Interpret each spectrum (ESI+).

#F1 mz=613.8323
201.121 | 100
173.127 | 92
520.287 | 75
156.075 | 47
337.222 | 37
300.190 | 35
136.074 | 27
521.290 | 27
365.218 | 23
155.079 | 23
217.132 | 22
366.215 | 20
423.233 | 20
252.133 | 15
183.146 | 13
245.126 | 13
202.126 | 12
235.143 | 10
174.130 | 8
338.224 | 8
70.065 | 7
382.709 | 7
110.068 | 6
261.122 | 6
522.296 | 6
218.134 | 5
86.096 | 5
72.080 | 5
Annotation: Fragments with one fitting formula: 156.075 C6H10N3O2+, 86.096 C5H12N+, 70.065 C4H8N+. Observed at 4.3 min.

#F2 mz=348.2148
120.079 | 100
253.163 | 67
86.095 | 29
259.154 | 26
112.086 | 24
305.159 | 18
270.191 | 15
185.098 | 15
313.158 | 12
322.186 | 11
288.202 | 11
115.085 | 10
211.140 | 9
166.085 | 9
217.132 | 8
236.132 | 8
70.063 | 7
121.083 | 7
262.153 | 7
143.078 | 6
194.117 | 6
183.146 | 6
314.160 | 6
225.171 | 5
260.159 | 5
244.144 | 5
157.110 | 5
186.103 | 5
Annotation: Fragments with one fitting formula: 115.085 C5H11N2O+, 112.086 C5H10N3+, 86.095 C5H12N+. Commonly read as 86.095 (leucine or isoleucine immonium), though other structures fit. Observed at 4.4 min.

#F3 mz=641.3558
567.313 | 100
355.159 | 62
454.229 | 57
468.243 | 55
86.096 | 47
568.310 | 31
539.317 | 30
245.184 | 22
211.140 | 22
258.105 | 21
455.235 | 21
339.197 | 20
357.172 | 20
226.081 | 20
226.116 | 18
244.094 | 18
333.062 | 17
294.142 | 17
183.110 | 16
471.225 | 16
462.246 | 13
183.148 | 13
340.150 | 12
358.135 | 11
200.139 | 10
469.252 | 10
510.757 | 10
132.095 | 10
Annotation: Fragments with one fitting formula: 86.096 C5H12N+. Commonly read as 86.096 (leucine or isoleucine immonium), though other structures fit. Observed at 4.4 min.

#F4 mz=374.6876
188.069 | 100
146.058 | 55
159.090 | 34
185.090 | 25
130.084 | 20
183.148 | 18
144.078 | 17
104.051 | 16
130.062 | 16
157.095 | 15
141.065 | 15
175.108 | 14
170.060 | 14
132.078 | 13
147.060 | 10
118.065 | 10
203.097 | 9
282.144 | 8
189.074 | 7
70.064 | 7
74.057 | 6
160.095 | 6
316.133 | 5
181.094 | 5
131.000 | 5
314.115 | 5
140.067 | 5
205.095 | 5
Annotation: Fragments with one fitting formula: 141.065 C6H9N2O2+, 118.065 C8H8N+, 70.064 C4H8N+. Observed at 4.4 min.

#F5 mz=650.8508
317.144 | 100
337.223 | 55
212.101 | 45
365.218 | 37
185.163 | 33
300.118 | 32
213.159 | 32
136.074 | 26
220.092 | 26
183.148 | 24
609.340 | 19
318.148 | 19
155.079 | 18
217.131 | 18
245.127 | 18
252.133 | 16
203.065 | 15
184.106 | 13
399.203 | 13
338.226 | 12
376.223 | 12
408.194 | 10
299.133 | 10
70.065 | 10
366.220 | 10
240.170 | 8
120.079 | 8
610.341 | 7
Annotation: Fragments with one fitting formula: 70.065 C4H8N+. Observed at 4.5 min.

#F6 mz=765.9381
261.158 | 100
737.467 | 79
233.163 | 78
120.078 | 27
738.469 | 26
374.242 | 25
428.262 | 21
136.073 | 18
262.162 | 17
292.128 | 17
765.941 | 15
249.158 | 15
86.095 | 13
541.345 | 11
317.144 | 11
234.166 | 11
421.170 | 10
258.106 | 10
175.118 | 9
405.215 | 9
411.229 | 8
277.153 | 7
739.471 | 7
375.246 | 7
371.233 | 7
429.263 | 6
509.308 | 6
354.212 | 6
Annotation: Fragments with one fitting formula: 86.095 C5H12N+. Observed at 4.5 min.

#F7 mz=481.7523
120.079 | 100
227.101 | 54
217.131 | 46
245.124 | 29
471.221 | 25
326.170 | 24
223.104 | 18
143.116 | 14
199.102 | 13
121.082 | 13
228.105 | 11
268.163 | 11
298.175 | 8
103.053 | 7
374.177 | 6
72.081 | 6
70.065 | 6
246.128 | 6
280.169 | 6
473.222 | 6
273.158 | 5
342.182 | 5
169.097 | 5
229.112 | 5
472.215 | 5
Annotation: Fragments with one fitting formula: 103.053 C8H7+, 72.081 C4H10N+, 70.065 C4H8N+. Observed at 4.6 min.

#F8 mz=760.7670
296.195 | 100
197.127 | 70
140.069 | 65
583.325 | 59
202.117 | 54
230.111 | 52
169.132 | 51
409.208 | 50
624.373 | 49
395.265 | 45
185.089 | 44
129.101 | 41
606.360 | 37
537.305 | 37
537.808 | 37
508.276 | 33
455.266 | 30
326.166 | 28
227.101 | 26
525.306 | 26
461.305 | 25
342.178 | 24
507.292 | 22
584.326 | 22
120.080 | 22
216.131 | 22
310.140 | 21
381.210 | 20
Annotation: Fragments with one fitting formula: 120.080 C8H10N+. Commonly read as 120.080 (phenylalanine immonium), though other structures fit. Observed at 4.6 min.

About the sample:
Source given for the study: food metagenome
MS platform: maXis
Sample: beverage category: milk_cow; extract: ethanol extraction; method: C18 RP-UHPLC, positive mode, Bruker maXis Impact; material: whole milk
Study: GFOP beverage
Tags: food, beverage
Accession: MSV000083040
